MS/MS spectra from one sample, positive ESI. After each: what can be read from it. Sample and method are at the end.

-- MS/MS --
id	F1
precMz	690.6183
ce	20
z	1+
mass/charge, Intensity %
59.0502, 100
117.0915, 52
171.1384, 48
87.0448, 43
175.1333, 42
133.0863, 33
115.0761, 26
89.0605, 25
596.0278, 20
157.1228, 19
Ion formula probably C47H80NO2+. tR 160 s.
Possible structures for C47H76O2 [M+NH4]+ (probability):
  0.18 CCC=CCC=CCC=CCC=CCCCCCC(=O)OC1CCC2(C)C(=CCC3C2CCC2(C)C(C(C)CCC(C)C(C)C)CCC32)C1
  0.08 SE 29:1/18:4, CCC=CCC=CCC=CCC=CCCCCC(=O)OC1CCC2(C)C(=CCC3C2CCC2(C)C(C(C)CCC(CC)C(C)C)CCC32)C1
  0.74 none of these
Peak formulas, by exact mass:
  59.0502 C3H7O+
  87.0448 C4H7O2+
  115.0761 C6H11O2+
  117.0915 C6H13O2+
  171.1384 C10H19O2+

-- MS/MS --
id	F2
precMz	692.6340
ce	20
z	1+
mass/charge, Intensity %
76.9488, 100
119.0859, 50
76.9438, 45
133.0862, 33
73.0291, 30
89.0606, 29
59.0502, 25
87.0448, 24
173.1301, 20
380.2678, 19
Ion formula probably C47H82NO2+. tR 137 s.

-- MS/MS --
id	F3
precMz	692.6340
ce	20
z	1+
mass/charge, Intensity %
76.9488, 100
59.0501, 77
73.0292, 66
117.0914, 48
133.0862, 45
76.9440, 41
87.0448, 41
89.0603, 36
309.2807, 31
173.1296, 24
Ion formula probably C47H82NO2+. tR 162 s.
Peak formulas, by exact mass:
  59.0501 C3H7O+
  73.0292 C3H5O2+
  87.0448 C4H7O2+
  117.0914 C6H13O2+
  309.2807 C20H37O2+

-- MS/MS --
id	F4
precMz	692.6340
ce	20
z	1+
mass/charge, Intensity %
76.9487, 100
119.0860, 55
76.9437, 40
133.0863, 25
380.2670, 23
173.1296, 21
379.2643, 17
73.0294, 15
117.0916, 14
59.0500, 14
Ion formula probably C47H82NO2+. tR 141 s.

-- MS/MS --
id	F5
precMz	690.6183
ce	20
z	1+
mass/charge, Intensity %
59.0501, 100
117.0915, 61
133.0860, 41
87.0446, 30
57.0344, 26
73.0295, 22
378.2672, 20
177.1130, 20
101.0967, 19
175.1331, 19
Ion formula probably C47H80NO2+. tR 162 s.
Possible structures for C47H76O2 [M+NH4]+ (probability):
  0.18 CCC=CCC=CCC=CCC=CCCCCCC(=O)OC1CCC2(C)C(=CCC3C2CCC2(C)C(C(C)CCC(C)C(C)C)CCC32)C1
  0.08 SE 29:1/18:4, CCC=CCC=CCC=CCC=CCCCCC(=O)OC1CCC2(C)C(=CCC3C2CCC2(C)C(C(C)CCC(CC)C(C)C)CCC32)C1
  0.74 none of these
Peak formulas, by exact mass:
  57.0344 C3H5O+
  59.0501 C3H7O+
  73.0295 C3H5O2+
  87.0446 C4H7O2+
  101.0967 C6H13O+
  117.0915 C6H13O2+

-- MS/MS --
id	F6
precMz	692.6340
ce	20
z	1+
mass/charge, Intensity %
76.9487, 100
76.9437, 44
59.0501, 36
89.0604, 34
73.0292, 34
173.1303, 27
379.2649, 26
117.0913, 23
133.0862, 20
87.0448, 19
Ion formula probably C47H82NO2+. tR 152 s.

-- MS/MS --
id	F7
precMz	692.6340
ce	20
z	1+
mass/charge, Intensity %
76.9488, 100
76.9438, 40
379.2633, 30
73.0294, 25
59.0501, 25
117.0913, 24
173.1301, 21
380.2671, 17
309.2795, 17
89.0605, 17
Ion formula probably C47H82NO2+. tR 165 s.

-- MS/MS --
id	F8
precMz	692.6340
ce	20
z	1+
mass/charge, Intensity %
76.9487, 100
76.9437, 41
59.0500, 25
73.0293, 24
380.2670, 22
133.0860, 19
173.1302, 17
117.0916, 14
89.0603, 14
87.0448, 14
Ion formula probably C47H82NO2+. tR 148 s.

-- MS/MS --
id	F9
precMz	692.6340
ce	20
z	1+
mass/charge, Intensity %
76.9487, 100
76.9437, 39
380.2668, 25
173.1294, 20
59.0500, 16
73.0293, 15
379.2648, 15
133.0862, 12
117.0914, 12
Ion formula probably C47H82NO2+. tR 146 s.

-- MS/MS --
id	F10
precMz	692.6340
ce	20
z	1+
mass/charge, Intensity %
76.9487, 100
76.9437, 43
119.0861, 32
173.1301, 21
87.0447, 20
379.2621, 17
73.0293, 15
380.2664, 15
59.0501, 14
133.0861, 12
Ion formula probably C47H82NO2+. tR 143 s.

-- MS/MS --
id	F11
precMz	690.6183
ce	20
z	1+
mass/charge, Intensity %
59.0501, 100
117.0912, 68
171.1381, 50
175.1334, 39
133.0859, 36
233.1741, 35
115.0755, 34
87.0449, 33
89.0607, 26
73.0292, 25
Ion formula probably C47H80NO2+. tR 154 s.
Possible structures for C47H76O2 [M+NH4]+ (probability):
  0.19 CCC=CCC=CCC=CCC=CCCCCCC(=O)OC1CCC2(C)C(=CCC3C2CCC2(C)C(C(C)CCC(C)C(C)C)CCC32)C1
  0.08 SE 29:1/18:4, CCC=CCC=CCC=CCC=CCCCCC(=O)OC1CCC2(C)C(=CCC3C2CCC2(C)C(C(C)CCC(CC)C(C)C)CCC32)C1
  0.73 none of these
Peak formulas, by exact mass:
  59.0501 C3H7O+
  73.0292 C3H5O2+
  87.0449 C4H7O2+
  115.0755 C6H11O2+
  117.0912 C6H13O2+
  171.1381 C10H19O2+

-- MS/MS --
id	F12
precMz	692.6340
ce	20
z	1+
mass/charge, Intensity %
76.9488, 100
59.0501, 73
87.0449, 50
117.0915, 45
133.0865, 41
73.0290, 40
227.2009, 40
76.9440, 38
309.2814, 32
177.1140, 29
Ion formula probably C47H82NO2+. tR 156 s.
Peak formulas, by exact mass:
  59.0501 C3H7O+
  73.0290 C3H5O2+
  87.0449 C4H7O2+
  117.0915 C6H13O2+
  227.2009 C14H27O2+
  309.2814 C20H37O2+

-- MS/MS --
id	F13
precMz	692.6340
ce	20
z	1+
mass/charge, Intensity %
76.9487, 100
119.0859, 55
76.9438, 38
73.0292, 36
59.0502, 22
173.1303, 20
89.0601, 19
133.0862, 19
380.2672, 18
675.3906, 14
Ion formula probably C47H82NO2+. tR 139 s.

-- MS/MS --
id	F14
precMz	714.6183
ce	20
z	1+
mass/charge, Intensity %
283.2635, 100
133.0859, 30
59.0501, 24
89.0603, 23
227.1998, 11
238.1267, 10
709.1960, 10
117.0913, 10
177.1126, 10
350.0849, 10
Ion formula probably C47H81NNaO2+. This ion alone may not settle the call. tR 153 s.
Peak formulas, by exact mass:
  59.0501 C3H7O+
  117.0913 C6H13O2+
  227.1998 C14H27O2+
  283.2635 C18H35O2+

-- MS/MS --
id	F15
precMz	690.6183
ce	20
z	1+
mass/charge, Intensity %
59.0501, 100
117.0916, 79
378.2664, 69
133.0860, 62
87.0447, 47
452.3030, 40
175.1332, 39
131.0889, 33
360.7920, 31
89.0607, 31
Ion formula probably C47H80NO2+. tR 143 s.

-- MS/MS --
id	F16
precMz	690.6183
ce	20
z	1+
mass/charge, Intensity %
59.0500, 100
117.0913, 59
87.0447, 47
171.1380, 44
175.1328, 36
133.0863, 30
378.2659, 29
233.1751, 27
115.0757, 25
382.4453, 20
Ion formula probably C47H80NO2+. tR 164 s.
Peak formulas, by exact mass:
  59.0500 C3H7O+
  87.0447 C4H7O2+
  115.0757 C6H11O2+
  117.0913 C6H13O2+
  171.1380 C10H19O2+

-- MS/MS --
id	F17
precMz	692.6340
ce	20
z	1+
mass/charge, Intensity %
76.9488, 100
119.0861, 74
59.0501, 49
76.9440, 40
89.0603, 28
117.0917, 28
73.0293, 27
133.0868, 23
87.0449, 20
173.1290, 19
Ion formula probably C47H82NO2+. tR 135 s.

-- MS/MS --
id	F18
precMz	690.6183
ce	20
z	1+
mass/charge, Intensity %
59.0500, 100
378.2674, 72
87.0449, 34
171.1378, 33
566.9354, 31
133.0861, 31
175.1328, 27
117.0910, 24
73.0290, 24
Ion formula probably C47H80NO2+. tR 147 s.
Possible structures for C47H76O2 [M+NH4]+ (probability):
  0.19 CCC=CCC=CCC=CCC=CCCCCCC(=O)OC1CCC2(C)C(=CCC3C2CCC2(C)C(C(C)CCC(C)C(C)C)CCC32)C1
  0.08 SE 29:1/18:4, CCC=CCC=CCC=CCC=CCCCCC(=O)OC1CCC2(C)C(=CCC3C2CCC2(C)C(C(C)CCC(CC)C(C)C)CCC32)C1
  0.73 none of these
Peak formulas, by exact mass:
  59.0500 C3H7O+
  73.0290 C3H5O2+
  87.0449 C4H7O2+
  117.0910 C6H13O2+
  171.1378 C10H19O2+

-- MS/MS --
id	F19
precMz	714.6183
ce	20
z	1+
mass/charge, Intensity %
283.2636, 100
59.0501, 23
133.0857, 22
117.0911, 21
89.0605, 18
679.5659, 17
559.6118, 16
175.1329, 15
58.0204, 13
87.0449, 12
Ion formula probably C47H81NNaO2+. This ion alone may not settle the call. tR 147 s.
Peak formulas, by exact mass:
  59.0501 C3H7O+
  87.0449 C4H7O2+
  117.0911 C6H13O2+
  283.2636 C18H35O2+

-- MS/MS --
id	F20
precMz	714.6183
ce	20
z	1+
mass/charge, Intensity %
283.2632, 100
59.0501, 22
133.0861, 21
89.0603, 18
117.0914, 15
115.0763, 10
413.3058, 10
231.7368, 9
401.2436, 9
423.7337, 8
Ion formula probably C47H81NNaO2+. This ion alone may not settle the call. tR 151 s.
Peak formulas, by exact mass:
  59.0501 C3H7O+
  115.0763 C6H11O2+
  117.0914 C6H13O2+
  283.2632 C18H35O2+

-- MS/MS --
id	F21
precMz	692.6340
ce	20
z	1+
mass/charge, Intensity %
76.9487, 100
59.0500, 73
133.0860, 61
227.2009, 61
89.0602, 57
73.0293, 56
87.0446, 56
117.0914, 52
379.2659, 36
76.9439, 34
Ion formula probably C47H82NO2+. tR 158 s.

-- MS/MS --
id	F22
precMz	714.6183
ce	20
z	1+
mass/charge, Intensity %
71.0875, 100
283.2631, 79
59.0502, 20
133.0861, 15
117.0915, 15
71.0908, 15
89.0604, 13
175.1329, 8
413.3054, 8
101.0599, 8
Ion formula probably C47H81NNaO2+. This ion alone may not settle the call. tR 159 s.
Peak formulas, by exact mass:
  59.0502 C3H7O+
  101.0599 C5H9O2+
  117.0915 C6H13O2+
  283.2631 C18H35O2+

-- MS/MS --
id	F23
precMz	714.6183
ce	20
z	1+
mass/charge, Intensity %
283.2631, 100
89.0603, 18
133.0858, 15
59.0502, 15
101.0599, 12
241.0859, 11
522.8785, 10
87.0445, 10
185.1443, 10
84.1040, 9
Ion formula probably C47H81NNaO2+. This ion alone may not settle the call. tR 136 s.
Peak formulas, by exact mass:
  59.0502 C3H7O+
  87.0445 C4H7O2+
  101.0599 C5H9O2+
  283.2631 C18H35O2+

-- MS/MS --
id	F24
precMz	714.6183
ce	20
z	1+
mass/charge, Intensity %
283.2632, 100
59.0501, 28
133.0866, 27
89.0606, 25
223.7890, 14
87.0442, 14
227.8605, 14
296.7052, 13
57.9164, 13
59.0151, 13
Ion formula probably C47H81NNaO2+. This ion alone may not settle the call. tR 134 s.
Peak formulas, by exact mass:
  59.0501 C3H7O+
  87.0442 C4H7O2+
  283.2632 C18H35O2+

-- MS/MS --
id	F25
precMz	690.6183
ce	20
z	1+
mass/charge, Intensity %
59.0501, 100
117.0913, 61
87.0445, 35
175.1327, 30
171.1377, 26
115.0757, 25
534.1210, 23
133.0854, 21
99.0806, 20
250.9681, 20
Ion formula probably C47H80NO2+. tR 158 s.
Possible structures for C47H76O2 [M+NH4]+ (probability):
  0.18 CCC=CCC=CCC=CCC=CCCCCCC(=O)OC1CCC2(C)C(=CCC3C2CCC2(C)C(C(C)CCC(C)C(C)C)CCC32)C1
  0.08 SE 29:1/18:4, CCC=CCC=CCC=CCC=CCCCCC(=O)OC1CCC2(C)C(=CCC3C2CCC2(C)C(C(C)CCC(CC)C(C)C)CCC32)C1
  0.74 none of these
Peak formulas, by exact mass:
  59.0501 C3H7O+
  87.0445 C4H7O2+
  99.0806 C6H11O+
  115.0757 C6H11O2+
  117.0913 C6H13O2+
  171.1377 C10H19O2+

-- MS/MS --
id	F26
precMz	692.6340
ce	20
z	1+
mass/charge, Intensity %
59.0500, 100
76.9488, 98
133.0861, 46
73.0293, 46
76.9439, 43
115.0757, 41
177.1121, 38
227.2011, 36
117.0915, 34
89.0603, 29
Ion formula probably C47H82NO2+. tR 160 s.
Possible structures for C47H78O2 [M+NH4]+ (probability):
  0.13 CCCCCC=CCC=CCC=CCC=CCCCC(=O)OC1CCC2(C)C(CCC3C2CCC2(C)C(C(C)CCCC(C)C)CCC32)C1
  0.05 CCCCCC=CCC=CCC=CCCCCC(=O)OC1CCC2(C)C(=CCC3C2CCC2(C)C(C(C)CCC(CC)C(C)C)CCC32)C1
  0.82 none of these
Peak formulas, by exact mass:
  59.0500 C3H7O+
  73.0293 C3H5O2+
  115.0757 C6H11O2+
  117.0915 C6H13O2+
  227.2011 C14H27O2+

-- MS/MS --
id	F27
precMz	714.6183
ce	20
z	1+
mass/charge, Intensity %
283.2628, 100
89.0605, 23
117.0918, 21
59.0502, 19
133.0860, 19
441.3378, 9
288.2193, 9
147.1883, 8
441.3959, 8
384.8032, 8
Ion formula probably C47H81NNaO2+. This ion alone may not settle the call. tR 155 s.
Peak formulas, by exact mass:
  59.0502 C3H7O+
  117.0918 C6H13O2+
  283.2628 C18H35O2+

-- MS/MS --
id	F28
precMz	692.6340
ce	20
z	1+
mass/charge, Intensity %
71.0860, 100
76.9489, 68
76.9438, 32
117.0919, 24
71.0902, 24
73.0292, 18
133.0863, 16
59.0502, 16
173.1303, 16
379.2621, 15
Ion formula probably C47H82NO2+. A better scan would help confirm this. tR 150 s.
Peak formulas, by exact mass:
  59.0502 C3H7O+
  71.0860 C5H11+
  73.0292 C3H5O2+
  117.0919 C6H13O2+
  379.2621 C26H35O2+

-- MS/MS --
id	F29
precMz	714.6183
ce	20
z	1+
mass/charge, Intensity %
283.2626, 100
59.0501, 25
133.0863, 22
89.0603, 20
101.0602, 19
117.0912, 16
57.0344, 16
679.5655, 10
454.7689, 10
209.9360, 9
Ion formula probably C47H81NNaO2+. This ion alone may not settle the call. tR 157 s.
Peak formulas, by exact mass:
  57.0344 C3H5O+
  59.0501 C3H7O+
  101.0602 C5H9O2+
  117.0912 C6H13O2+
  283.2626 C18H35O2+

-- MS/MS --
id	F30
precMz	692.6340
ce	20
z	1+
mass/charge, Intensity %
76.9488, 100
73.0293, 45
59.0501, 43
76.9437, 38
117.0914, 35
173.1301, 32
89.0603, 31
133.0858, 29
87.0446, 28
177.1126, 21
Ion formula probably C47H82NO2+. tR 163 s.

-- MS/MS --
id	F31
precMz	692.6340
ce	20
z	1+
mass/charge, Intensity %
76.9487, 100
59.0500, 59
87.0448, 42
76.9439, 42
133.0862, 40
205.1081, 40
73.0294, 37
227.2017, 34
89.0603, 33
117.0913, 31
Ion formula probably C47H82NO2+. tR 154 s.
Peak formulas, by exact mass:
  59.0500 C3H7O+
  73.0294 C3H5O2+
  87.0448 C4H7O2+
  117.0913 C6H13O2+
  227.2017 C14H27O2+

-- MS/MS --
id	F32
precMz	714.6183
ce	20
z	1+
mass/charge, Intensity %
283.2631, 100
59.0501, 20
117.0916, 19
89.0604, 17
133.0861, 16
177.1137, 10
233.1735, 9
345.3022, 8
Ion formula probably C47H81NNaO2+. This ion alone may not settle the call. tR 149 s.
Peak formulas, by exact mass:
  59.0501 C3H7O+
  117.0916 C6H13O2+
  283.2631 C18H35O2+

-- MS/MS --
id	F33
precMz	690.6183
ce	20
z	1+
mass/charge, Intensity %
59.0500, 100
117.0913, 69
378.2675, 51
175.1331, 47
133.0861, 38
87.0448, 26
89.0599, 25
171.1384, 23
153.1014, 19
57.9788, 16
Ion formula probably C47H80NO2+. tR 166 s.
Possible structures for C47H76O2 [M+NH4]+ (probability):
  0.19 CCC=CCC=CCC=CCC=CCCCCCC(=O)OC1CCC2(C)C(=CCC3C2CCC2(C)C(C(C)CCC(C)C(C)C)CCC32)C1
  0.08 SE 29:1/18:4, CCC=CCC=CCC=CCC=CCCCCC(=O)OC1CCC2(C)C(=CCC3C2CCC2(C)C(C(C)CCC(CC)C(C)C)CCC32)C1
  0.73 none of these
Peak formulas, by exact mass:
  59.0500 C3H7O+
  87.0448 C4H7O2+
  117.0913 C6H13O2+
  171.1384 C10H19O2+

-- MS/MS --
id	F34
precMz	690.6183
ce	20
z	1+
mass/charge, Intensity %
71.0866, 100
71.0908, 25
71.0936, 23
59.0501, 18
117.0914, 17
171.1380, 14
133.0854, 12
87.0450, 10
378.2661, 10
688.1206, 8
Ion formula probably C47H80NO2+. A better scan would help confirm this. tR 135 s.
Possible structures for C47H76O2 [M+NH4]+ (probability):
  0.23 CCC=CCC=CCC=CCC=CCCCCCC(=O)OC1CCC2(C)C(=CCC3C2CCC2(C)C(C(C)CCC(C)C(C)C)CCC32)C1
  0.08 SE 29:1/18:4, CCC=CCC=CCC=CCC=CCCCCC(=O)OC1CCC2(C)C(=CCC3C2CCC2(C)C(C(C)CCC(CC)C(C)C)CCC32)C1
  0.69 none of these
Peak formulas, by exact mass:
  59.0501 C3H7O+
  71.0866 C5H11+
  87.0450 C4H7O2+
  117.0914 C6H13O2+
  171.1380 C10H19O2+

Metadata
Species: Homo sapiens
Acquired on: Thermo Q Exactive Plus Orbitrap
Material: adipose tissue
Clinical group: lean
Sample metadata: depot location: Visceral
Dataset: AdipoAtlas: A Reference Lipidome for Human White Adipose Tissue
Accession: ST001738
